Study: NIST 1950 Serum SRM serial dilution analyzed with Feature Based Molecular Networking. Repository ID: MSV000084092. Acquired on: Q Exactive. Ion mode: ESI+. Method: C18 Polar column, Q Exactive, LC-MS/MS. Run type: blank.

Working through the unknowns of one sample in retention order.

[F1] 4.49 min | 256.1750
89.060 | 100 C4H9O2+ (loss of C6H17NO4)
133.086 | 67 C6H13O3+ (loss of C4H13NO3)
151.096 | 8 C6H15O4+ (loss of C4H11NO2)
177.112 | 8 C8H17O4+ (loss of C2H9NO2)
195.123 | 4 C8H19O5+ (loss of C2H7NO)
239.149 | 61 C10H23O6+ (loss of NH3)
240.152 | 4
Call: [M+NH4]+ of C10H22O6; best candidate, uncertain: pentaethylene glycol, OCCOCCOCCOCCOCCO. Class: Organooxygen compounds. Estimated probability 0.61.
Chance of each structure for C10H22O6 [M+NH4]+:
pentaethylene glycol, OCCOCCOCCOCCOCCO: 0.61
not listed: 0.39

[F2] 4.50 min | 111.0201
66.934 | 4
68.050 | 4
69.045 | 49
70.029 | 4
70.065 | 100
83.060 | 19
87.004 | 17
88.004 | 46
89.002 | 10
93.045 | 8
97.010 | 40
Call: No formula scored well. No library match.

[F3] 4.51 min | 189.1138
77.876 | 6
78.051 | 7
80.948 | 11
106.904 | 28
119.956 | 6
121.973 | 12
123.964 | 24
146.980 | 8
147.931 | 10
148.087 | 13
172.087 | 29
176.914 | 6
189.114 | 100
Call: Tentative composition C10H13N4+. Another ion of the same compound would help confirm this.

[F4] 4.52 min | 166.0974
59.061 | 3
83.060 | 15 C4H7N2+ (loss of C4H5NO)
124.087 | 100 C6H10N3+ (loss of C2H2O)
125.071 | 11 C6H9N2O+ (loss of C2H3N)
125.082 | 32
148.087 | 14 C8H10N3+ (loss of H2O)
166.097 | 53 precursor
Call: Likely formula C8H11N3O ([M+H]+, ion C8H12N3O+). Estimated probability 0.89.
Chance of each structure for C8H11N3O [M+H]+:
N-(2,5-dimethylpyrimidin-4-yl)acetamide, CC(=O)Nc1nc(C)ncc1C (in silico): 0.09
CC(=O)Nc1cnc(C)nc1C (in silico): 0.04
CC(=O)Nc1nc(C)cnc1C (in silico): 0.04
not listed: 0.83

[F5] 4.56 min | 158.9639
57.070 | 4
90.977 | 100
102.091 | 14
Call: Likely inorganic or metal-containing ion. Estimated probability 0.80.

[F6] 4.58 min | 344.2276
87.044 | 4
89.060 | 100 C4H9O2+
133.086 | 62 C6H13O3+
177.112 | 14 C8H17O4+ (loss of C6H17NO4)
327.201 | 31 C14H31O8+ (loss of NH3)
Call: [M+NH4]+ of C14H30O8; best candidate, uncertain: heptaethylene glycol, OCCOCCOCCOCCOCCOCCOCCO. Estimated probability 0.63.
Chance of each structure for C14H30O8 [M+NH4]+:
heptaethylene glycol, OCCOCCOCCOCCOCCOCCOCCO: 0.63
not listed: 0.37

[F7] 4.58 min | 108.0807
68.049 | 2 C4H6N+ (loss of C3H4)
69.045 | 1
80.050 | 7 C5H6N+ (loss of C2H4)
100.013 | 1
108.081 | 100 precursor
Call: Likely formula C7H9N ([M+H]+, ion C7H10N+). Estimated probability 0.75.
Chance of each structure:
3-ethylpyridine, CCc1cccnc1 as [M+H]+: 0.05
1-ethylpyridin-1-ium, CC[n+]1ccccc1 as [M]+: 0.05
not listed: 0.90

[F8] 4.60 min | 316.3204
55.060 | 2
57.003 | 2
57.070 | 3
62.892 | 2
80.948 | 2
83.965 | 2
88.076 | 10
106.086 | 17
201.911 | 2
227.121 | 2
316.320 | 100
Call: Candidate ion formulas, none certain: C19H42NO2+ (score 0.29, explains 47%). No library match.

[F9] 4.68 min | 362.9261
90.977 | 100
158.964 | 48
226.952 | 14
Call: Probably not a sample metabolite as such: salt cluster ion, C5H5O10Na6+. Estimated probability 0.94.

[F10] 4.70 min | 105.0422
64.016 | 100 C2H3NNa+ (loss of C2H3N)
Call: Tentative composition C4H6N2Na+. Estimated probability 0.83.

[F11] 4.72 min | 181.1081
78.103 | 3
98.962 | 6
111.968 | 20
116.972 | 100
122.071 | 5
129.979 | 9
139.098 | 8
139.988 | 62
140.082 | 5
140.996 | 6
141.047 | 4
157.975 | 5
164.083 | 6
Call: Tentative composition C8H13N4O+. This spectrum alone may not be enough to confirm it. Some main peaks are unassigned, so the spectrum may be mixed.

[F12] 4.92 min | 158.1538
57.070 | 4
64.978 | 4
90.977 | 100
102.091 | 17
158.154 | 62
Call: Likely formula C9H19NO ([M+H]+, ion C9H20NO+). Some main peaks are unassigned, so the spectrum may be mixed.

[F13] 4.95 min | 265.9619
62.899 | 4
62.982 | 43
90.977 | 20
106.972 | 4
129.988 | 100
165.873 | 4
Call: Likely inorganic or metal-containing ion. Estimated probability 0.80.

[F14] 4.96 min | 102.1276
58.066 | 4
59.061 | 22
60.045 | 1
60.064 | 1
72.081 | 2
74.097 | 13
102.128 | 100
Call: Likely formula C6H15N ([M+H]+, ion C6H16N+).

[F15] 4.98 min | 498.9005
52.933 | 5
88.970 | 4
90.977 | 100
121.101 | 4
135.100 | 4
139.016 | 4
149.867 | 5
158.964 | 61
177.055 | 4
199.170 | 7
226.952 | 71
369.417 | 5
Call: Probably not a sample metabolite as such: salt cluster ion, C7H3O10F6Na6+. Estimated probability 0.96.
